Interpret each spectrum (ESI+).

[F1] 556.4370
89.0584, 0.02; 371.2173, 0.23; 371.2303, 0.39 C16H35O9+
556.4427, 1.00 C28H62NO9+ (precursor)
Interpretation: C28H62NO9+; most likely C28H58O9 as [M+NH4]+. No structure assigned. This scan alone may not settle the call. Confidence 0.76. RT 6.6 min.
Chance of each structure for C28H58O9 [M+NH4]+: Octaethylene glycol monododecyl ether, CCCCCCCCCCCCOCCOCCOCCOCCOCCOCCOCCOCCO, p=0.40; CCCCCCCCCCC(C)OCCOCCOCCOCCOCCOCCOCCOCCO (in silico), p=0.03; not listed, p=0.57

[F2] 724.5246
203.1784, 0.02 C15H23+; 266.2835, 0.03 C18H36N+; 269.2253, 0.02
279.2693, 0.02 C19H35O+; 361.2736, 0.48 C23H37O3+; 364.2611, 0.29 C18H39NO4P+
484.2825, 0.04 C25H43NO6P+; 583.5072, 0.16 C39H67O3+; 706.5164, 0.03 C41H73NO6P+
724.5261, 1.00 C41H75NO7P+ (precursor)
Interpretation: A weak lead: PE O-36:5, C41H74NO7P, [M+H]+. Confidence 0.59. RT 6.6 min.

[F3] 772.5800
184.0732, 0.19 C5H15NO4P+; 713.4552, 0.02; 729.4947, 0.01
756.5464, 0.01; 772.5835, 1.00 C43H83NO8P+ (precursor)
Interpretation: Best ion formula, uncertain: C43H83NO8P+. Class: Glycerophospholipids. Confidence 0.82. RT 6.6 min.

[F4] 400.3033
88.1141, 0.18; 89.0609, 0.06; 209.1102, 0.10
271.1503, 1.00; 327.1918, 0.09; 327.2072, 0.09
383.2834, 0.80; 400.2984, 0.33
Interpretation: Best ion formula, uncertain: C22H42NO5+. This scan alone may not settle the call. Some main peaks are unassigned, so the spectrum may be mixed. RT 6.7 min.

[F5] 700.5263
266.2833, 0.02; 279.2691, 0.03 C19H35O+; 337.2732, 0.66 C21H37O3+
364.2600, 0.29 C18H39NO4P+; 460.2808, 0.03 C23H43NO6P+; 559.5057, 0.16 C37H67O3+
700.5249, 1.00 C39H75NO7P+ (precursor)
Interpretation: A weak lead: PE O-34:3, C39H74NO7P, [M+H]+. Confidence 0.58. RT 6.7 min.

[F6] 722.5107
386.2453, 0.06 C20H37NO4P+; 439.2260, 0.07 C23H36O6P+; 581.4901, 0.06
679.4719, 0.32 C39H68O7P+; 722.5138, 1.00 C41H73NO7P+ (precursor)
Interpretation: Probably PE O-36:6, C41H72NO7P, as [M+H]+. Confidence 0.78. RT 6.8 min.

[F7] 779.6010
86.0962, 0.03; 478.3102, 0.06; 478.3451, 0.06 C26H50NNaO3P+
504.3461, 0.27; 596.5424, 0.14; 606.5403, 0.04
607.5681, 1.00; 651.4559, 0.09; 719.4509, 0.05
720.5251, 0.37; 779.6113, 0.74 C43H85N2NaO6P+ (precursor)
Interpretation: Probably SM 38:2;O2, C43H85N2O6P, as [M+Na]+. This ion alone may not settle the call. Confidence 0.90. RT 6.8 min.

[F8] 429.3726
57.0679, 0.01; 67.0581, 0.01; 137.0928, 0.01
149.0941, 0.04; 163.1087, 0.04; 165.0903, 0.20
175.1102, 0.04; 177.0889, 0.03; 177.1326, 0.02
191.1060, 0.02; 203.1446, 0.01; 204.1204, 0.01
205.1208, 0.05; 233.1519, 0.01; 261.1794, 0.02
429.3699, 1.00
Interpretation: Best ion formula, uncertain: C29H49O2+. This scan alone may not settle the call. RT 7.0 min.

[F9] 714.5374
185.0783, 0.02; 337.2716, 0.52; 378.2818, 0.23 C26H36NO+
441.3205, 0.12; 441.3511, 0.04 C26H50O3P+; 460.2816, 0.05 C23H43NO6P+
551.5037, 0.28 C35H67O4+; 573.5145, 0.17; 696.5217, 0.04
714.5398, 1.00 C40H77NO7P+ (precursor)
Interpretation: Composition C40H77NO7P+; not identified further. Class: Glycerophospholipids. Confidence 0.99. RT 7.0 min.

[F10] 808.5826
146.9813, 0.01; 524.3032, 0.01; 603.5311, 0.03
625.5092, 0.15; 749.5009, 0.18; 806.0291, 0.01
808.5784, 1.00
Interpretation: Best ion formula, uncertain: C44H84NNaO8P+. RT 7.0 min.

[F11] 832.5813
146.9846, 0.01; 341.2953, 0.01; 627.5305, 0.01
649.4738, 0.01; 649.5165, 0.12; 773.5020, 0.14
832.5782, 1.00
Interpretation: Best ion formula, uncertain: C46H84NNaO8P+. RT 7.0 min.

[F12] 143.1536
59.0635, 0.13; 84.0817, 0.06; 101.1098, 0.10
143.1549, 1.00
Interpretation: C8H19N2+; most likely C8H18N2 as [M+H]+. No structure assigned. RT 7.0 min.

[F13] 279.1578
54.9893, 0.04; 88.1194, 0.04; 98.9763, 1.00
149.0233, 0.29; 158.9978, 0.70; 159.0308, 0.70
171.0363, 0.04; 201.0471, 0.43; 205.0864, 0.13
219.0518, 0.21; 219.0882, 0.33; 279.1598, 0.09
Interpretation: Likely calcium adduct ion: CaC10H27N2O4+. Confidence 0.73. RT 7.0 min.

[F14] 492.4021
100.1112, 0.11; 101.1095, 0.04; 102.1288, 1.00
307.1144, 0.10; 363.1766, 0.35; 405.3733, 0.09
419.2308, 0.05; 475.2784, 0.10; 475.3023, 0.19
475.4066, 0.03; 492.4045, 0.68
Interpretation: Fragments with one fitting formula: 102.1288 C6H16N+, 100.1112 C6H14N+. Formula: undetermined. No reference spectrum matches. RT 7.0 min.

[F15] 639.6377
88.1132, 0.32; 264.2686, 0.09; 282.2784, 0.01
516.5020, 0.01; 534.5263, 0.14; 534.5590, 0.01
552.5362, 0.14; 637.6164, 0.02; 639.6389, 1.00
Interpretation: Candidate ion formulas, none certain: C40H83N2O3+, score 0.57. The first would be C40H82N2O3 as [M+H]+. If C40H83N2O3+: fragments: 552.5362 C35H70NO3+, 534.5590 C36H72NO+, 264.2686 C18H34N+, 88.1132 C5H14N+. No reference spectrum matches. RT 7.0 min.

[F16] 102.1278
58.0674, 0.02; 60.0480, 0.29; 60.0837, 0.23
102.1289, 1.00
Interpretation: Best ion formula, uncertain: C6H16N+. RT 7.1 min.

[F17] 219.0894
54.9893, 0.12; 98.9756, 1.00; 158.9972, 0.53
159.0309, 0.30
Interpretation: Likely metal adduct ion. Confidence 0.71. RT 7.1 min.

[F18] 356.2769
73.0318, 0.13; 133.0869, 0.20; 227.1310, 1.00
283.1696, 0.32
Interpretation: Best ion formula, uncertain: C20H38NO4+. This scan alone may not settle the call. Some main peaks are unassigned, so the spectrum may be mixed. RT 7.1 min.

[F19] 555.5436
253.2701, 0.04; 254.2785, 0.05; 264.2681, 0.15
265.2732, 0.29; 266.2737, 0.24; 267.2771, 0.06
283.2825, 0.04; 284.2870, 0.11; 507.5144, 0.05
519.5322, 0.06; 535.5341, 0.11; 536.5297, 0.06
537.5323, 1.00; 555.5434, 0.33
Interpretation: Mass differences fit H2O to 537.5323. Candidate ion formulas, none certain: C34H71N2O3+, score 0.90. The first would be C34H70N2O3 as [M+H]+. If C34H71N2O3+: fragments: 537.5323 C34H69N2O2+, 264.2681 C18H34N+. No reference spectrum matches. RT 7.1 min.

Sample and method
Study design: Study of how chronic exercise training and an acute exercise session affect metabolic risk factors and adipose tissue in overweight adults. Adipose tissue was sampled before and one hour after a 1 h exercise session. Pooled plasma, lipid standards and experiment pools serve as controls.
This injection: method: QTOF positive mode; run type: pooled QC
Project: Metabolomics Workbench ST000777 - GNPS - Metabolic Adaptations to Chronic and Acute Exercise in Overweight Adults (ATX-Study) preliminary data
Keywords: Metabolomics Workbench, ST000777, MS analysis
